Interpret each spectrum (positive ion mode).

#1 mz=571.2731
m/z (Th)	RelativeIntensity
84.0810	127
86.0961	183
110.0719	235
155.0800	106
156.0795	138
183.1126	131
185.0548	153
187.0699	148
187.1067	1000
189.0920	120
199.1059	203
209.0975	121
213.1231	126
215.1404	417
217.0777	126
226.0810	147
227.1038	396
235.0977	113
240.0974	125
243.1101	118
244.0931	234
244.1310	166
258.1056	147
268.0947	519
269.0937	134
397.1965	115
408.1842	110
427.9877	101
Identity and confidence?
Fragments with one fitting formula: 86.0961 C5H12N+, 84.0810 C5H10N+. Formula: undetermined. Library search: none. RT 1.2 min.

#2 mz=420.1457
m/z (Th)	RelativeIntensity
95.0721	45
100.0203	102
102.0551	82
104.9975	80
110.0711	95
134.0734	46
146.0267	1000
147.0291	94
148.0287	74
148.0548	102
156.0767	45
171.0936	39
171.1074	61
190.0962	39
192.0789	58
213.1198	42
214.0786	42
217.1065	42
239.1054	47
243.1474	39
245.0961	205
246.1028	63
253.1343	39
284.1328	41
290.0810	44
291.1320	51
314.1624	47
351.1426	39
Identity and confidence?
Ion C16H26N3O8S+, likely [M+H]+ of C16H25N3O8S; structure open. RT 2.3 min.
Annotated peaks: 100.0203 C4H6NS+; 102.0551 C4H8NO2+; 110.0711 C5H8N3+; 134.0734 C4H12N3S+; 146.0267 C5H8NO2S+; 148.0548 C4H10N3OS+; 156.0767 C6H10N3O2+; 239.1054 C8H19N2O4S+; 291.1320 C15H19N2O4+; 314.1624 C15H24NO6+

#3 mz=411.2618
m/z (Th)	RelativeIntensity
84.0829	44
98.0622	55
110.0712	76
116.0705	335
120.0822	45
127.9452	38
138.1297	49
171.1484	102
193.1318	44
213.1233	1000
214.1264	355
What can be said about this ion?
[M+H]+ of C20H34N4O5; probably CC(C)C(N)C(=O)NC(C(=O)N1CCCC1C(=O)N1CCCC1C(=O)O)C(C)C or a near isomer. Likely class: Polypeptides. RT 2.0 min.
Annotated peaks: 110.0712 C5H8N3+; 116.0705 C5H10NO2+; 120.0822 C8H10N+; 171.1484 C9H19N2O+; 193.1318 C11H17N2O+; 213.1233 C10H17N2O3+
Chance of each structure for C20H34N4O5 [M+H]+: 77% CC(C)C(N)C(=O)NC(C(=O)N1CCCC1C(=O)N1CCCC1C(=O)O)C(C)C; 23% something else

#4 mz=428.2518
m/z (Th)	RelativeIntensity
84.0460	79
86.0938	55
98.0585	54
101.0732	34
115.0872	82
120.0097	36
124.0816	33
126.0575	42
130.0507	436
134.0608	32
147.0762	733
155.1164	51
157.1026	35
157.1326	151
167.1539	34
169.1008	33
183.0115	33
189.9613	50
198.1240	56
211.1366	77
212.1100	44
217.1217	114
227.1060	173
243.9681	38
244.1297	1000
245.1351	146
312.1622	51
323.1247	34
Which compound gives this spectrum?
Ion C19H34N5O6+, likely [M+H]+ of C19H33N5O6; structure open. Likely class: Polypeptides. A better scan would help confirm this. RT 1.3 min.
Annotated peaks: 84.0460 C4H6NO+; 115.0872 C5H11N2O+; 130.0507 C5H8NO3+; 147.0762 C5H11N2O3+; 157.1326 C8H17N2O+; 198.1240 C9H16N3O2+; 217.1217 C14H17O2+; 227.1060 C15H15O2+; 244.1297 C10H18N3O4+
Chance of each structure for C19H33N5O6 [M+H]+: 12% CCC(C)C(NC(=O)C(C)N)C(=O)N1CCCC1C(=O)NC(CCC(N)=O)C(=O)O (in silico); 8% CC(C)CC(NC(=O)C(C)N)C(=O)N1CCCC1C(=O)NC(CCC(N)=O)C(=O)O (in silico); 80% something else

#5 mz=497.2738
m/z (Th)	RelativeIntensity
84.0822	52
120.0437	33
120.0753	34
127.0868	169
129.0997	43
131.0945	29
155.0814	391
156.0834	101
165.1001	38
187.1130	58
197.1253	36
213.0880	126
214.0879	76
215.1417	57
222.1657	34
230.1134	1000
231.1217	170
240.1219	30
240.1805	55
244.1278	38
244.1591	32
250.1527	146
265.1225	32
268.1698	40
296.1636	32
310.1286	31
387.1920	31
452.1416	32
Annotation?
[M+H]+ of C22H36N6O7; a weak lead is CCC(C)C(NC(=O)C1CCCN1C(=O)CN)C(=O)N1CCCC1C(=O)NC(CC(N)=O)C(=O)O or something close to it. Likely class: Polypeptides. RT 2.4 min.
Annotated peaks: 84.0822 C5H10N+; 127.0868 C6H11N2O+; 155.0814 C7H11N2O2+; 187.1130 C13H15O+; 214.0879 C13H12NO2+; 215.1417 C15H19O+; 230.1134 C9H16N3O4+; 240.1805 C11H22N5O+; 268.1698 C18H22NO+
Chance of each structure for C22H36N6O7 [M+H]+: 22% CCC(C)C(NC(=O)C1CCCN1C(=O)CN)C(=O)N1CCCC1C(=O)NC(CC(N)=O)C(=O)O; 6% CC(C)CC(NC(=O)C1CCCN1C(=O)CN)C(=O)N1CCCC1C(=O)NC(CC(N)=O)C(=O)O (in silico); 72% something else

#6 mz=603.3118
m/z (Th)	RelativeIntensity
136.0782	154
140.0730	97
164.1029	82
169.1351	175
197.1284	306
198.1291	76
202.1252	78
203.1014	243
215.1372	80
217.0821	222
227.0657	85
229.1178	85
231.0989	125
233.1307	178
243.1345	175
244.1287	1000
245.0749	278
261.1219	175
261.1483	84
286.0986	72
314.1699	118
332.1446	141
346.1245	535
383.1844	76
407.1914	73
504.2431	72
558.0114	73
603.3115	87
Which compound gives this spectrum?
[M+H]+ of C29H42N6O8; probably CC(C)C(N)C(=O)N1CCCC1C(=O)NC(Cc1ccc(O)cc1)C(=O)N1CCCC1C(=O)NC(CCC(N)=O)C(=O)O or a near isomer. Likely class: Polypeptides. RT 2.5 min.
Annotated peaks: 164.1029 C5H14N3O3+; 169.1351 C9H17N2O+; 197.1284 C10H17N2O2+; 203.1014 C8H15N2O4+; 244.1287 C10H18N3O4+; 332.1446 C13H22N3O7+; 504.2431 C24H34N5O7+ (loss of C5H9NO); 603.3115 C29H43N6O8+ (precursor)
Chance of each structure for C29H42N6O8 [M+H]+: 71% CC(C)C(N)C(=O)N1CCCC1C(=O)NC(Cc1ccc(O)cc1)C(=O)N1CCCC1C(=O)NC(CCC(N)=O)C(=O)O; 29% something else

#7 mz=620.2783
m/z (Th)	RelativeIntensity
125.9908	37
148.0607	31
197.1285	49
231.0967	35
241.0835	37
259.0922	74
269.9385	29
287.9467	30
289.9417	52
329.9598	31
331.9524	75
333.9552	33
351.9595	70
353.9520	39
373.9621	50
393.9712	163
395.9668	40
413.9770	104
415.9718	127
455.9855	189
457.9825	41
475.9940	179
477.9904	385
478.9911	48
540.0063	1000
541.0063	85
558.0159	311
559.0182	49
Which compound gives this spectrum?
Tentative composition C25H42N5O13+. A better scan would help confirm this. Some main peaks are unassigned, so the spectrum may be mixed. RT 0.8 min.

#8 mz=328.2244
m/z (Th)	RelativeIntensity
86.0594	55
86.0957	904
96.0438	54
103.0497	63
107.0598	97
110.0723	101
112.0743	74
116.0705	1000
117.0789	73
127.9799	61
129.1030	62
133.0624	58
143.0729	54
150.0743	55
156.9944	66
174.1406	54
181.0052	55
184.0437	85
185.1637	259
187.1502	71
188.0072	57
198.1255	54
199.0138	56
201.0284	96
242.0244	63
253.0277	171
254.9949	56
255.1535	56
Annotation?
[M+H]+ of C16H29N3O4; a weak lead is Ile-Val-Pro, CCC(C)C(N)C(=O)NC(C(=O)N1CCCC1C(=O)O)C(C)C or something close to it. A better scan would help confirm this. RT 2.3 min.
Annotated peaks: 86.0594 C4H8NO+; 86.0957 C5H12N+; 96.0438 C5H6NO+; 103.0497 C3H7N2O2+; 107.0598 C6H7N2+; 110.0723 C5H8N3+; 112.0743 C6H10NO+; 116.0705 C5H10NO2+; 129.1030 C6H13N2O+; 133.0624 C4H9N2O3+; 150.0743 C5H12NO4+; 185.1637 C10H21N2O+; 187.1502 C14H19+
Chance of each structure for C16H29N3O4 [M+H]+: 7% Ile-Val-Pro, CCC(C)C(N)C(=O)NC(C(=O)N1CCCC1C(=O)O)C(C)C; 3% Leu-Val-Pro, CC(C)CC(N)C(=O)NC(C(=O)N1CCCC1C(=O)O)C(C)C; 3% Val-Ile-Pro, CCC(C)C(NC(=O)C(N)C(C)C)C(=O)N1CCCC1C(=O)O; 87% something else

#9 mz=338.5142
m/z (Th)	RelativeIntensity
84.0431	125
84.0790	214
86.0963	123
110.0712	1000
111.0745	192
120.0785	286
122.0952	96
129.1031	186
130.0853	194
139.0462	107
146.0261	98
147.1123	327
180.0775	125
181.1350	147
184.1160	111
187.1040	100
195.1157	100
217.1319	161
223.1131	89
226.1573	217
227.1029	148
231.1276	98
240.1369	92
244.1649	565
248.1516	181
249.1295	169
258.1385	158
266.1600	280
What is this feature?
Fragments with one fitting formula: 86.0963 C5H12N+, 84.0790 C5H10N+. Formula: undetermined. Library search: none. RT 2.5 min.

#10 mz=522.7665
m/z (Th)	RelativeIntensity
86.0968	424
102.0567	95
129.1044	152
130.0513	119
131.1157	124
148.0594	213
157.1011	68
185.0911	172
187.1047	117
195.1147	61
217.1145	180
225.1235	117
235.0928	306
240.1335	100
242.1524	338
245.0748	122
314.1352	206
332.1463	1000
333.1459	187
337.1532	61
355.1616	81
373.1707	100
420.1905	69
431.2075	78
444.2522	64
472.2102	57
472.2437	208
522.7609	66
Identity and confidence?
Fragments with one fitting formula: 102.0567 C4H8NO2+, 86.0968 C5H12N+. Formula: undetermined. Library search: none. RT 2.5 min.

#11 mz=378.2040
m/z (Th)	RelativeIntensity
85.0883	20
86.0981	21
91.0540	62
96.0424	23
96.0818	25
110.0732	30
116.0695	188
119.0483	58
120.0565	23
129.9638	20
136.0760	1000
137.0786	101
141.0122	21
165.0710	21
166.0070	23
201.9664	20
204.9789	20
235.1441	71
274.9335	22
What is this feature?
[M+H]+ of C19H27N3O5; probably Tyr-Val-Pro, CC(C)C(NC(=O)C(N)Cc1ccc(O)cc1)C(=O)N1CCCC1C(=O)O or a near isomer. Likely class: Carboxylic acids and derivatives. RT 2.2 min.
Annotated peaks: 91.0540 C7H7+; 116.0695 C5H10NO2+; 119.0483 C8H7O+; 136.0760 C8H10NO+; 235.1441 C13H19N2O2+
Chance of each structure for C19H27N3O5 [M+H]+: 76% Tyr-Val-Pro, CC(C)C(NC(=O)C(N)Cc1ccc(O)cc1)C(=O)N1CCCC1C(=O)O; 24% something else

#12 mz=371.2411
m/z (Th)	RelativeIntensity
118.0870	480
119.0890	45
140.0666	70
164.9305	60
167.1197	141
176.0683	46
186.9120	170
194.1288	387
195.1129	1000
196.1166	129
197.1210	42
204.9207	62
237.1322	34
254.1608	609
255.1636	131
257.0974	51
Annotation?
Fragments with one fitting formula: 167.1197 C9H15N2O+, 118.0870 C5H12NO2+. Formula: undetermined. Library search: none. RT 0.3 min.

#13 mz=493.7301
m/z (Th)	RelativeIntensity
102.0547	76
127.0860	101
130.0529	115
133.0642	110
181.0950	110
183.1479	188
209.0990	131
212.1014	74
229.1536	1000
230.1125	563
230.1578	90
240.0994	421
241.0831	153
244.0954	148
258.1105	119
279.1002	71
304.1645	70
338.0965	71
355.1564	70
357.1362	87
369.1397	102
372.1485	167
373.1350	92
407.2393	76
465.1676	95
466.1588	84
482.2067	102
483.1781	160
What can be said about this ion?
Fragments with one fitting formula: 102.0547 C4H8NO2+. Formula: undetermined. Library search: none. RT 2.5 min.

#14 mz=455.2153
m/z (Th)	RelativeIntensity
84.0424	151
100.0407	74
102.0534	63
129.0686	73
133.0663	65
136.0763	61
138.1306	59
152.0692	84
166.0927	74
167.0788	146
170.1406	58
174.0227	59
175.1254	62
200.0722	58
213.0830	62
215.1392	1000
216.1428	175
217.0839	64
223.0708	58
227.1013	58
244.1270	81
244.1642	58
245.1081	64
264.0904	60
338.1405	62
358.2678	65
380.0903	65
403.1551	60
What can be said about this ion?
Ion C20H31N4O8+, likely [M+H]+ of C20H30N4O8; structure open. A better scan would help confirm this. RT 2.3 min.
Annotated peaks: 100.0407 C4H6NO2+; 129.0686 C10H9+; 133.0663 C9H9O+; 136.0763 C8H10NO+; 174.0227 C2H8NO8+; 200.0722 C12H10NO2+; 213.0830 C4H13N4O6+; 215.1392 C10H19N2O3+; 223.0708 C10H11N2O4+; 227.1013 C10H15N2O4+; 244.1270 C10H18N3O4+; 244.1642 C11H22N3O3+
Chance of each structure for C20H30N4O8 [M+H]+: 13% CC(C)C(NC(=O)C1CCCN1C(=O)C(CCC(=O)O)NC(=O)C1CCC(=O)N1)C(=O)O (in silico); 87% something else

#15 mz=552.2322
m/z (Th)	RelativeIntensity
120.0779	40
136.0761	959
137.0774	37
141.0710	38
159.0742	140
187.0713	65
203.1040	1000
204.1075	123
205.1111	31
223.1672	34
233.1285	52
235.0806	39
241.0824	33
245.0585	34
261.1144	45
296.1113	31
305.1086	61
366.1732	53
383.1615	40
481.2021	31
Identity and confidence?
[M+H]+ of C24H33N5O10; a weak lead is CC(NC(=O)C(N)CC(=O)O)C(=O)NC(Cc1ccc(O)cc1)C(=O)N1CCCC1C(=O)NC(CO)C(=O)O or something close to it. Likely class: Polypeptides. RT 1.3 min.
Annotated peaks: 136.0761 C8H10NO+; 187.0713 C7H11N2O4+; 203.1040 C8H15N2O4+; 233.1285 C13H17N2O2+; 305.1086 C10H17N4O7+
Chance of each structure for C24H33N5O10 [M+H]+: 54% CC(NC(=O)C(N)CC(=O)O)C(=O)NC(Cc1ccc(O)cc1)C(=O)N1CCCC1C(=O)NC(CO)C(=O)O; 46% something else

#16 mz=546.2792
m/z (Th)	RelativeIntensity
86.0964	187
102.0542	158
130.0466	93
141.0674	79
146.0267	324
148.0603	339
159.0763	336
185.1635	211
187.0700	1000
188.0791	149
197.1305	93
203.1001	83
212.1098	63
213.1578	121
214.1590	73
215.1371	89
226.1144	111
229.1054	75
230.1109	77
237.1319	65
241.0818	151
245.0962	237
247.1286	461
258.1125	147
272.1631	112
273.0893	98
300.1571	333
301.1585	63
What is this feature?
Ion C23H40N5O10+, likely [M+H]+ of C23H39N5O10; structure open. RT 2.4 min.
Annotated peaks: 86.0964 C5H12N+; 102.0542 C4H8NO2+; 141.0674 C6H9N2O2+; 159.0763 C6H11N2O3+; 214.1590 C15H20N+; 226.1144 C5H16N5O5+; 241.0818 C10H13N2O5+; 247.1286 C10H19N2O5+; 258.1125 C15H16NO3+

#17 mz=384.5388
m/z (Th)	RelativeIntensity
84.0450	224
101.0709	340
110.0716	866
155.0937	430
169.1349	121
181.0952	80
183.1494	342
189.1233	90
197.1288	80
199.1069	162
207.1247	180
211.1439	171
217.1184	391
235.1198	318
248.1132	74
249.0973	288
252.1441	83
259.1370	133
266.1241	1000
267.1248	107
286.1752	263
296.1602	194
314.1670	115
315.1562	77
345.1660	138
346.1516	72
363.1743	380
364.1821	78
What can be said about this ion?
Fragments with one fitting formula: 101.0709 C4H9N2O+, 84.0450 C4H6NO+. Formula: undetermined. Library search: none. RT 2.4 min.

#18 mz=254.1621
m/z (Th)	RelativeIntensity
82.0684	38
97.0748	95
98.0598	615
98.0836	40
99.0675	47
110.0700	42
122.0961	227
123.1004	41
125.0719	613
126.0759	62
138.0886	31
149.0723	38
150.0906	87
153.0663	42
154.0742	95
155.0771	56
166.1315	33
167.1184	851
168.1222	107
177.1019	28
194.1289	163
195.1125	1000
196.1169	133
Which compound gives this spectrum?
[M+H]+ of C11H19N5O2; a weak lead is Verpacamide A, NC(N)=NCCCC1NC(=O)C2CCCN2C1=O or something close to it. Likely class: Carboxylic acids and derivatives. RT 0.4 min.
Annotated peaks: 97.0748 C5H9N2+; 98.0598 C5H8NO+; 110.0700 C5H8N3+; 122.0961 C8H12N+; 125.0719 C6H9N2O+; 150.0906 C9H12NO+; 153.0663 C7H9N2O2+; 167.1184 C9H15N2O+ (loss of C2H5N3O); 194.1289 C10H16N3O+ (loss of CH4N2O); 195.1125 C10H15N2O2+ (loss of CH5N3)
Chance of each structure for C11H19N5O2 [M+H]+: 66% Verpacamide A, NC(N)=NCCCC1NC(=O)C2CCCN2C1=O; 34% something else

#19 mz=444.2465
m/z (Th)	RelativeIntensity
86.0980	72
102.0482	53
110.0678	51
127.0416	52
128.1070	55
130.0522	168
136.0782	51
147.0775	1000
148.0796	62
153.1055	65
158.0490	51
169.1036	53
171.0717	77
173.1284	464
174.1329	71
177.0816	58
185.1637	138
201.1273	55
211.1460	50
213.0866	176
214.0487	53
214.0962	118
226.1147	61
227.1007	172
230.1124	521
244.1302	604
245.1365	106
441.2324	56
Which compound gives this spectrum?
Ion C19H34N5O7+, likely [M+H]+ of C19H33N5O7; structure open. A better scan would help confirm this. RT 1.0 min.
Annotated peaks: 86.0980 C5H12N+; 128.1070 C7H14NO+; 147.0775 C5H11N2O3+; 173.1284 C8H17N2O2+; 185.1637 C10H21N2O+; 201.1273 C14H17O+; 213.0866 C9H13N2O4+; 214.0487 C12H8NO3+; 214.0962 C12H12N3O+; 226.1147 C5H16N5O5+; 230.1124 C9H16N3O4+
Chance of each structure for C19H33N5O7 [M+H]+: 7% CC(C)C(NC(=O)C(N)C(C)O)C(=O)N1CCCC1C(=O)NC(CCC(N)=O)C(=O)O (in silico); 5% CCC(C)C(NC(=O)C(N)CO)C(=O)N1CCCC1C(=O)NC(CCC(N)=O)C(=O)O (in silico); 88% something else

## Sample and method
MS platform: maXis
Sample: setting: bioreactor; time: 12 h; treatment: Cholic acid
Study: Bile Acid Bioreactor Samples
